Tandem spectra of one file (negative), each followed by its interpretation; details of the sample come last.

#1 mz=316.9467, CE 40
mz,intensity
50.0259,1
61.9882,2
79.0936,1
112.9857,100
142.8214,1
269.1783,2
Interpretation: Reads as inorganic or metal-containing ion. Estimated probability 0.65. It comes off at 12.7 min.

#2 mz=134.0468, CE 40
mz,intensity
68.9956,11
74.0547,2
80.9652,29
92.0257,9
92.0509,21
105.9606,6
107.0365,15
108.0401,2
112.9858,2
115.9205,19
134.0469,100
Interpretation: Precursor loses HCN to 107.0365. Formula: undetermined. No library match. It comes off at 12.7 min.

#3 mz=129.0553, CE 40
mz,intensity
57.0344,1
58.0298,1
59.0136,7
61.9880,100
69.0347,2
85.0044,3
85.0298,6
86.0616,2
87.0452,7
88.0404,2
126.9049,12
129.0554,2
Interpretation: Ion formula C6H9O3-; adduct and structure open. Much of the strong signal is not assigned to this ion. The spectrum may be mixed. It comes off at 12.7 min.

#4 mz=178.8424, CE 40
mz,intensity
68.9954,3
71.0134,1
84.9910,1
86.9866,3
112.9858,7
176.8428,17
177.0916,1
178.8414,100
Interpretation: Reads as inorganic or metal-containing ion. Estimated probability 0.80. It comes off at 12.7 min.

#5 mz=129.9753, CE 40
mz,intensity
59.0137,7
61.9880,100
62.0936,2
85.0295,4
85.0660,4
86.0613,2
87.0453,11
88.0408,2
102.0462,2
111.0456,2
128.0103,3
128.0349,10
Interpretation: Formula: undetermined. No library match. It comes off at 12.7 min.

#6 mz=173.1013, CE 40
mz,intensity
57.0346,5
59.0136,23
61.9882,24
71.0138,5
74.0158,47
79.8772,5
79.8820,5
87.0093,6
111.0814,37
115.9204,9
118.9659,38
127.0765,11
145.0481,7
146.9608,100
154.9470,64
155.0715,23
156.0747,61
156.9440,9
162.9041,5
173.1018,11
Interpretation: Precursor loses NH3 to 156.0747. Formula: undetermined. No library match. The spectrum may be mixed. It comes off at 12.7 min.

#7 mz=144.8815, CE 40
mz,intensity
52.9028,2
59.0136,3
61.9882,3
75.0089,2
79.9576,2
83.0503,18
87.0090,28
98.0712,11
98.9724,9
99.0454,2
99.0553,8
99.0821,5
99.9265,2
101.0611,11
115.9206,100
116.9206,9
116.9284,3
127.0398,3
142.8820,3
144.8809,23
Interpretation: Formula: undetermined. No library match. The spectrum may be mixed. It comes off at 12.7 min.

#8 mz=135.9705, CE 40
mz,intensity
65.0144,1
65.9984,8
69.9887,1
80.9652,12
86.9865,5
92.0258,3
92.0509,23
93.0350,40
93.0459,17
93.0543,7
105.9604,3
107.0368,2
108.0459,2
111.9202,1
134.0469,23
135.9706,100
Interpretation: C2H2NO4S-; most likely C2H3NO4S as [M-H]-. No structure assigned. It comes off at 12.8 min.

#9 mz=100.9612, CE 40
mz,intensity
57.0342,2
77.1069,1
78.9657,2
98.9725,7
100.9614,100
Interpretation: Reads as inorganic or metal-containing ion. Estimated probability 0.80. It comes off at 12.8 min.

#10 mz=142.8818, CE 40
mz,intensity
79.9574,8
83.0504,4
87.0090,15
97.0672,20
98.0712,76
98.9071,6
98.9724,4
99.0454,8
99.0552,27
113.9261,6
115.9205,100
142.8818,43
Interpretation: Formula: undetermined. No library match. The spectrum may be mixed. It comes off at 12.8 min.

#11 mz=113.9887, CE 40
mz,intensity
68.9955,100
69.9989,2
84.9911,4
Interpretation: [M-H]- of C2HF3O2, probably Trifluoroacetic acid, O=C(O)C(F)(F)F. Likely class: Carboxylic acids and derivatives. What was isolated is the M+1 isotope of that ion. Estimated probability 0.77. It comes off at 12.8 min.

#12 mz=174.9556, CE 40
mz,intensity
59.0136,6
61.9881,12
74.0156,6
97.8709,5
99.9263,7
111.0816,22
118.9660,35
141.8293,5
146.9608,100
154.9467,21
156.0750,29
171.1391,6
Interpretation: Precursor loses CO to 146.9608. Formula: undetermined. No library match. It comes off at 12.8 min.

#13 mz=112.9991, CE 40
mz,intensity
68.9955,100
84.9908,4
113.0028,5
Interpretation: Best ion formula, uncertain: C3HN2O3-. A better scan would help confirm this. Much of the strong signal is not assigned to this ion. The spectrum may be mixed. It comes off at 12.8 min.

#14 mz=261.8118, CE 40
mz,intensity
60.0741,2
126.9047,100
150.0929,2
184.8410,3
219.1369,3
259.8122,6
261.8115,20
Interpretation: Reads as inorganic or metal-containing ion. Estimated probability 0.65. It comes off at 12.8 min.

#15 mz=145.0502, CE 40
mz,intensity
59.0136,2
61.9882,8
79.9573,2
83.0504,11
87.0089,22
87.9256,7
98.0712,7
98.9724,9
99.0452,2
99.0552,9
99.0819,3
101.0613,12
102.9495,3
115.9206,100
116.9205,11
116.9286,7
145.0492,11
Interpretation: Ion formula C6H9O4-; adduct and structure open. Much of the strong signal is not assigned to this ion. The spectrum may be mixed. It comes off at 12.8 min.

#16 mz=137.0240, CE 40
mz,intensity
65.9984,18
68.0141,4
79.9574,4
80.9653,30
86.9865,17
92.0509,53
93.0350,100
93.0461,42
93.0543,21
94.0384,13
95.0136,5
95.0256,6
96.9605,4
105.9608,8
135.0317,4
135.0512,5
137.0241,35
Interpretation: C7H5O3-; most likely C7H6O3 as [M-H]-. No structure assigned. It comes off at 12.8 min.

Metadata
Organism: Caenorhabditis elegans
Method: negative mode
Fraction: 4.5-5 min
Treatment: heat shock
Sample: fractionation: fraction 4.5-5 min
Data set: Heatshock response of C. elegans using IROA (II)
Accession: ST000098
